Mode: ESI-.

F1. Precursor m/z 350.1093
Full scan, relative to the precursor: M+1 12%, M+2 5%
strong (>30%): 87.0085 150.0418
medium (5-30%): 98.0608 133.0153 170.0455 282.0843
No formula scored well. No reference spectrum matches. Eluted at 4.1 min. Energy setting: 35.

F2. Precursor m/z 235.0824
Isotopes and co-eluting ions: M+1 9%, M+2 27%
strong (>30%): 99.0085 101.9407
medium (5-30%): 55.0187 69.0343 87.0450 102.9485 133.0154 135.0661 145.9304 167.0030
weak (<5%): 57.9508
[M-H]- of C9H16O7; best candidate, uncertain: O=C(O)CCC(=O)OCC(CO)(CO)CO. Eluted at 4.0 min. Energy setting: 35.
Assigned peaks: 55.0187 C3H3O- | 69.0343 C4H5O- | 87.0450 C4H7O2- | 99.0085 C4H3O3- | 135.0661 C5H11O4-
Structure candidates for C9H16O7 [M-H]-, most likely first: 56% O=C(O)CCC(=O)OCC(CO)(CO)CO | 4% CC(CO)(OC(=O)CCC(=O)O)C(O)CO | 40% none of these

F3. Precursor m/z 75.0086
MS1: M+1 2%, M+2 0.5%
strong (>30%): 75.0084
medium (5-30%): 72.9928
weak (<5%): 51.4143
Ion formula C2H3O3-; adduct and structure open. A better scan would help confirm this. Eluted at 4.1 min. Energy setting: 35.

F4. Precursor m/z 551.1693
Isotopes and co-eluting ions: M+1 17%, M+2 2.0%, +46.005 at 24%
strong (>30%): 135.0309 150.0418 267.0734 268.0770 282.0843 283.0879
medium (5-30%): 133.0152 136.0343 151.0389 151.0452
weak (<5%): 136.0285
No formula scored well. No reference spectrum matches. Eluted at 4.0 min. Energy setting: 35.

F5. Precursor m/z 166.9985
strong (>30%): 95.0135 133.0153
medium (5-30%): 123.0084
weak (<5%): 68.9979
Ion formula C7H3O5-; adduct and structure open. A better scan would help confirm this. The spectrum may be mixed. Eluted at 4.0 min. Energy setting: 35.

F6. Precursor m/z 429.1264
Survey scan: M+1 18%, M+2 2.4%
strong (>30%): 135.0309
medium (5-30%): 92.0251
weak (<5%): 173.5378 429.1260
[M-H]- of C16H22N4O10; a weak lead is O=c1[nH]cnc2c1ncn2C1OC(CO)C(OC2OC(CO)C(O)C(O)C2O)C1O or something close to it. Likely class: Purine nucleosides. Eluted at 4.1 min. Energy setting: 35.
Assigned peaks: 92.0251 C4H2N3- | 135.0309 C5H3N4O- | 429.1260 C16H21N4O10- (precursor)
Structure candidates for C16H22N4O10 [M-H]-, most likely first: 14% O=c1[nH]cnc2c1ncn2C1OC(CO)C(OC2OC(CO)C(O)C(O)C2O)C1O | 86% none of these

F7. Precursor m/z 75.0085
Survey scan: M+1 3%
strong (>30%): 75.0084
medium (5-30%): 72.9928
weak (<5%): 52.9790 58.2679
Ion formula C2H3O3-; adduct and structure open. A better scan would help confirm this. Eluted at 4.0 min. Energy setting: 35.

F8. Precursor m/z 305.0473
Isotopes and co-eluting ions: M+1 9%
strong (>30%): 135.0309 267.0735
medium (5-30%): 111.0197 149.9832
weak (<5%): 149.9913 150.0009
Likely Inosine, O=c1nc[nH]c2c1ncn2C1OC(CO)C(O)C1O (C10H12N4O5, [M+Cl]-). Likely class: Purine nucleosides. The selected precursor is its M+2 isotope peak. Eluted at 4.0 min. Energy setting: 35.

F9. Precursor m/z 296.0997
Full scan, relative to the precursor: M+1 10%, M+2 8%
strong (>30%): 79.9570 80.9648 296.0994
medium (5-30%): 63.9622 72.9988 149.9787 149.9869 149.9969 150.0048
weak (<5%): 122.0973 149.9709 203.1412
Candidate ion formulas, none certain: C11H22NO4S2- (64% of fragment height). Top candidate: [M-H]- of C11H23NO4S2. If C11H22NO4S2-: peaks explained: 150.0048 C4H8NOS2-, 149.9869 C3H4NO4S-, 122.0973 C8H12N-, 80.9648 HO3S-. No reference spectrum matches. Eluted at 4.1 min. Energy setting: 35.

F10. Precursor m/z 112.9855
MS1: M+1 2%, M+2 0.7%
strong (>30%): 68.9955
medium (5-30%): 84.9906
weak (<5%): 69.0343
Likely Trifluoroacetic acid, O=C(O)C(F)(F)F (C2HF3O2, [M-H]-). Likely class: Carboxylic acids and derivatives. Eluted at 4.1 min. Energy setting: 35.
Assigned peaks: 68.9955 CF3- loss of CO2 | 84.9906 CF3O- loss of CO
Structure candidates for C2HF3O2 [M-H]-, most likely first: 81% Trifluoroacetic acid, O=C(O)C(F)(F)F | 19% none of these

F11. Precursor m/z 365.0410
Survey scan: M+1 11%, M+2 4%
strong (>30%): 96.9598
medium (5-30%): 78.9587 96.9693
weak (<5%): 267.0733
Likely inorganic or metal-containing ion. Eluted at 4.0 min. Energy setting: 35.

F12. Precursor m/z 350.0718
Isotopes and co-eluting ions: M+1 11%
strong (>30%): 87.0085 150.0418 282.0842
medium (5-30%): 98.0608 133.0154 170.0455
[M-H+HCOONa]- of C10H13N5O5; a weak lead is Guanosine, Nc1nc2c(ncn2C2OC(CO)C(O)C2O)c(=O)[nH]1 or something close to it. This ion alone may not settle the call. Eluted at 4.0 min. Energy setting: 35.
Assigned peaks: 87.0085 C3H3O3- | 98.0608 C5H8NO- | 150.0418 C5H4N5O- | 170.0455 C7H8NO4- | 282.0842 C10H12N5O5- loss of CHNaO2

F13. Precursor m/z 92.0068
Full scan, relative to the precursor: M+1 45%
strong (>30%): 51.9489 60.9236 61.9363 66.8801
Likely inorganic or metal-containing ion. Eluted at 4.0 min. Energy setting: 35.

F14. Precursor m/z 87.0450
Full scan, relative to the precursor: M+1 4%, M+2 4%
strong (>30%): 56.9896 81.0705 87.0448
Ion formula C4H7O2-; adduct and structure open. Possibly formed in the source. Eluted at 4.0 min. Energy setting: 35.

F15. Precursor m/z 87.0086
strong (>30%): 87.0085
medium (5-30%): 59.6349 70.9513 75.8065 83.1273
Tentative composition C3H3O3-. Possibly formed in the source. The spectrum may be mixed. Eluted at 4.0 min. Energy setting: 35.

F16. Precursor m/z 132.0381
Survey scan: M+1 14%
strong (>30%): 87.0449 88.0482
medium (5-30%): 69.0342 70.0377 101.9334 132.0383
Ion C5H7O4-, likely [M-H]- of C5H8O4; structure open. The selected precursor is its M+1 isotope peak. Eluted at 4.0 min. Energy setting: 35.

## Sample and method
Sample origin: Homo sapiens
Mass spectrometer: Thermo Fusion Tribrid Orbitrap
Study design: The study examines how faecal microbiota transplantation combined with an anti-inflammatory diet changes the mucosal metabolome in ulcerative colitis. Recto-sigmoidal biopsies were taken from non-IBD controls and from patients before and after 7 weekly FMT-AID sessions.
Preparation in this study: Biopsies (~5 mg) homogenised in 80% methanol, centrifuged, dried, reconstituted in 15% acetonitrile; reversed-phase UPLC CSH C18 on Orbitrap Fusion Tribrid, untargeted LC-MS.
Material: colon biopsy
Clinical group: ulcerative colitis
Treatment: after FMT-AID
Run details: sample source: Biopsy
Dataset: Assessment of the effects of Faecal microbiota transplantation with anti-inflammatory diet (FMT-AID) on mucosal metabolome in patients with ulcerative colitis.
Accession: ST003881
